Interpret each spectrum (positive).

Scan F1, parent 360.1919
**40-100%** 169.076 [C11H9N2+] / 295.052
**10-40%** 110.071 [C5H8N3+] / 120.081 [C8H10N+] / 144.082 [C10H10N+] / 153.105 / 156.102 [C8H14NO2+] / 157.077 [C10H9N2+] / 180.011 / 183.117 [C14H15+] / 199.106 [C9H15N2O3+] / 213.123 [C10H17N2O3+] / 217.135 [C13H17N2O+] / 229.153 [C11H21N2O3+] / 242.129 [C14H16N3O+] / 243.128 / 245.128 [C14H17N2O2+] / 262.072 / 263.081 / 290.069 / 296.054 / 341.056
Annotation: Ion C19H26N3O4+, likely [M+H]+ of C19H25N3O4; structure open. Class: Polypeptides. A better scan would help confirm this. RT = 3.0 min.
Candidates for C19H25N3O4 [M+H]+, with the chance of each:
  Pro-Phe-Pro, O=C(NC(Cc1ccccc1)C(=O)N1CCCC1C(=O)O)C1CCCN1 (0.36)
  none of these (0.64)

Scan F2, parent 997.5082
**40-100%** 474.206 / 684.342 / 685.350 / 997.507 [C46H69N12O13+ precursor]
**10-40%** 204.087 / 230.114 / 245.115 / 274.088 / 314.170 / 316.167 / 346.148 / 363.178 / 415.220 / 475.217 / 484.203 / 560.272 / 571.258 / 574.219 / 656.352 / 668.292 / 686.342 / 980.479 [C46H66N11O13+ loss of NH3]
Annotation: Best ion formula, uncertain: C46H69N12O13+. A better scan would help confirm this. RT = 3.0 min

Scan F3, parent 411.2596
**40-100%** 153.102 [C8H13N2O+] / 169.132 [C9H17N2O+] / 197.127 [C10H17N2O2+] / 215.138 [C10H19N2O3+]
**10-40%** 112.112 [C7H14N+] / 141.139 [C8H17N2+] / 181.096 [C9H13N2O2+] / 221.105 [C10H13N4O2+] / 298.176 [C14H24N3O4+]
**0-10%** 100.080 / 113.067 / 120.083 [C8H10N+] / 141.064 / 154.103 / 198.131 / 199.110 / 211.104 [C5H15N4O5+] / 216.139 [C14H18NO+] / 249.096 / 251.136 [C8H19N4O5+] / 253.134 / 280.167
Annotation: Ion C20H35N4O5+, likely [M+H]+ of C20H34N4O5; structure open. RT = 3.0 min

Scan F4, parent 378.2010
**40-100%** 136.075 [C8H10NO+] / 215.139 [C10H19N2O3+]
**10-40%** 137.076 / 147.043 / 169.136 / 233.129 [C13H17N2O2+]
**0-10%** 91.054 [C7H7+] / 98.058 / 116.068 / 119.049 [C8H7O+] / 120.081 [C8H10N+] / 121.075 [C7H9N2+] / 130.062 [C4H8N3O2+] / 130.092 / 142.087 [C7H12NO2+] / 155.114 / 156.079 [C11H10N+] / 174.058 / 186.095 / 215.175 [C11H23N2O2+] / 216.053 / 216.145
Annotation: Ion C19H28N3O5+, likely [M+H]+ of C19H27N3O5; structure open. Class: Carboxylic acids and derivatives. RT = 3.0 min.
Candidates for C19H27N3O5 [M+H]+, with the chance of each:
  Tyr-Pro-Val, CC(C)C(NC(=O)C1CCCN1C(=O)C(N)Cc1ccc(O)cc1)C(=O)O (0.29)
  Tyr-Val-Pro, CC(C)C(NC(=O)C(N)Cc1ccc(O)cc1)C(=O)N1CCCC1C(=O)O (0.19)
  none of these (0.52)

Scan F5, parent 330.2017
**40-100%** 128.107 [C7H14NO+]
**10-40%** 86.097 [C5H12N+] / 100.112 [C6H14N+] / 118.086 [C5H12NO2+] / 171.112 [C8H15N2O2+] / 217.118 [C9H17N2O4+]
**0-10%** 98.095 [C6H12N+] / 110.095 [C7H12N+] / 120.080 [C8H10N+] / 129.110 / 130.065 [C9H8N+] / 136.075 [C8H10NO+] / 137.064 / 139.123 [C8H15N2+] / 156.074 / 157.134 [C8H17N2O+] / 161.062 / 167.118 [C9H15N2O+] / 183.090 / 185.128 [C9H17N2O2+] / 213.121 [C10H17N2O3+] / 253.095
Annotation: Ion C15H28N3O5+, likely [M+H]+ of C15H27N3O5; structure open. A better scan would help confirm this. RT = 3.1 min

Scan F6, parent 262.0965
**40-100%** 217.076 [C15H9N2+ loss of CH3NO] / 262.096 [C16H12N3O+ precursor]
**10-40%** 218.081 / 219.092 [C15H11N2+ loss of HNCO]
**0-10%** 98.026 / 103.051 / 105.068 / 120.081 / 131.061 [C8H7N2+] / 147.080 / 148.087 / 157.073 / 160.085 / 161.096 / 190.065 / 206.092 / 216.066 / 220.095 / 235.086 [C15H11N2O+ loss of HCN] / 244.087 [C16H10N3+ loss of H2O] / 245.070 [C16H9N2O+ loss of NH3] / 245.089
Annotation: [M+H]+ of C16H11N3O; best candidate, uncertain: 10H-indolo[3,2-b]quinoline-11-carboxamide, NC(=O)c1c2ccccc2nc2c1[nH]c1ccccc12. RT = 3.2 min.
Candidates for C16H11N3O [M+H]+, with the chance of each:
  10H-indolo[3,2-b]quinoline-11-carboxamide, NC(=O)c1c2ccccc2nc2c1[nH]c1ccccc12 (0.56)
  none of these (0.44)

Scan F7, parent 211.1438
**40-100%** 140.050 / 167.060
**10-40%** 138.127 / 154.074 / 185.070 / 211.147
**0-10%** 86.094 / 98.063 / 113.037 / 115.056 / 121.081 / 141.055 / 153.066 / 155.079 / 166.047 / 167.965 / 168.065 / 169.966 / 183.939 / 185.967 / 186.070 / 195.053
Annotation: Ion formula C11H19N2O2+; adduct and structure open. Some main peaks are unassigned, so the spectrum may be mixed. RT = 3.2 min

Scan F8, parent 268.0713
**40-100%** 196.087 [C12H10N3+ loss of C2O3]
**10-40%** 179.061 [C12H7N2+ loss of C2H3NO3] / 197.089
**0-10%** 110.070 / 115.048 / 136.092 / 139.090 / 146.066 / 149.140 / 152.051 / 154.065 [C11H8N+] / 165.058 / 169.078 [C11H9N2+ loss of C3HNO3] / 180.066 / 181.077 / 182.081 / 207.058 / 211.147 / 212.080 / 225.065 [C13H9N2O2+ loss of HNCO] / 242.133 / 268.070 [C14H10N3O3+ precursor]
Annotation: Best ion formula, uncertain: C14H10N3O3+. RT = 3.4 min

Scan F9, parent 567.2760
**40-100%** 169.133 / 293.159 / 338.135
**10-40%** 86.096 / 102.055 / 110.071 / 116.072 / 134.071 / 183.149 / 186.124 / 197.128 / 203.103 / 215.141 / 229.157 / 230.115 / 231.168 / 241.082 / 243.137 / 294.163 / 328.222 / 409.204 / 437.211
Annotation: Small ions: 116.072 C5H10NO2+, 102.055 C4H8NO2+, 86.096 C5H12N+. RT = 3.4 min

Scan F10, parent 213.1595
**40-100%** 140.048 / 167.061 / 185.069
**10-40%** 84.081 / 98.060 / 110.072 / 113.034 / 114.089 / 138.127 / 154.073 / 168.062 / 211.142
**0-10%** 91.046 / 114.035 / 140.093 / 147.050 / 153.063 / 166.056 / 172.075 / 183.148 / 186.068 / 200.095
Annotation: Losses from the precursor: C2H5NO2 to 138.127. Small ions: 84.081 C5H10N+. RT = 3.4 min

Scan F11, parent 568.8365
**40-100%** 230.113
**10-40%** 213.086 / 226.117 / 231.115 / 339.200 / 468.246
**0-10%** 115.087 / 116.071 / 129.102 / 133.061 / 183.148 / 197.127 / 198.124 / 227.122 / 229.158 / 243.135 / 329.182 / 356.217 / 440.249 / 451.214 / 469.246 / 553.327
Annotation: Small ions: 116.071 C5H10NO2+, 115.087 C5H11N2O+. RT = 3.5 min

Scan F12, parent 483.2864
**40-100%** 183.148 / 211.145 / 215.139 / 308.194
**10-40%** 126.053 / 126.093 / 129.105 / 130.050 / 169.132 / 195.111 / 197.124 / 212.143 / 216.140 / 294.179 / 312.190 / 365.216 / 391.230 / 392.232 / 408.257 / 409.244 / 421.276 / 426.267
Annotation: Losses from the precursor: C2H5NO2 to 408.257. RT = 3.5 min

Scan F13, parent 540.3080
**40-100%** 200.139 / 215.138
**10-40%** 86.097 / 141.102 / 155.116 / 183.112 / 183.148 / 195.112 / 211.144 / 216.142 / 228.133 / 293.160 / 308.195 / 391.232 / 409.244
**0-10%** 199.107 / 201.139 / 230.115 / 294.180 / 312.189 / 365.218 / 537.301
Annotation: Small ions: 86.097 C5H12N+. Ranked ion formulas (unconfirmed): C30H42N3O6+, score 0.26; C27H46N3O6S+, score 0.15. RT = 3.5 min

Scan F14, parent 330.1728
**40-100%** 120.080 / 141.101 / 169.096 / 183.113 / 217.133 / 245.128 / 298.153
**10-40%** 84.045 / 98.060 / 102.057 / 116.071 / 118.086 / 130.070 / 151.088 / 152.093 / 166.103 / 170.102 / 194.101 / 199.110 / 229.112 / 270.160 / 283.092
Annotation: Small ions: 118.086 C5H12NO2+, 116.071 C5H10NO2+, 102.057 C4H8NO2+, 84.045 C4H6NO+. RT = 3.6 min

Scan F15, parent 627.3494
**40-100%** 155.082 [C7H11N2O2+] / 183.149 [C10H19N2O+] / 229.155 [C11H21N2O3+] / 337.222 / 365.217 / 383.227 / 484.290 [C26H38N5O4+] / 512.284 [C27H38N5O5+] / 627.348 [C32H47N6O7+ precursor]
**10-40%** 120.080 [C8H10N+] / 127.087 [C6H11N2O+] / 211.144 [C11H19N2O2+] / 217.133 [C13H17N2O+] / 240.170 [C12H22N3O2+] / 245.129 [C14H17N2O2+] / 252.133 / 268.164 / 286.175 / 338.225 / 480.280 / 485.294 / 513.290
Annotation: Ion C32H47N6O7+, likely [M+H]+ of C32H46N6O7; structure open. Class: Polypeptides. RT = 3.6 min.
Candidates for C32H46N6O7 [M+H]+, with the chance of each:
  CCC(C)C(NC(=O)C1CCCN1C(=O)CNC(=O)C1CCCN1C(=O)C(N)Cc1ccccc1)C(=O)N1CCCC1C(=O)O (in silico) (0.07)
  CC(C)CC(NC(=O)C1CCCN1C(=O)CNC(=O)C1CCCN1C(=O)C(N)Cc1ccccc1)C(=O)N1CCCC1C(=O)O (in silico) (0.05)
  none of these (0.88)

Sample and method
Source given for the study: environmental samples
MS platform: maXis
Preparation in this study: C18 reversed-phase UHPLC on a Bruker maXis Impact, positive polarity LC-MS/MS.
This injection: material: bacterial isolate; setting: cave
Study: Cave Bacteria Metabolic Profiling
Tags: Cave Bacteria
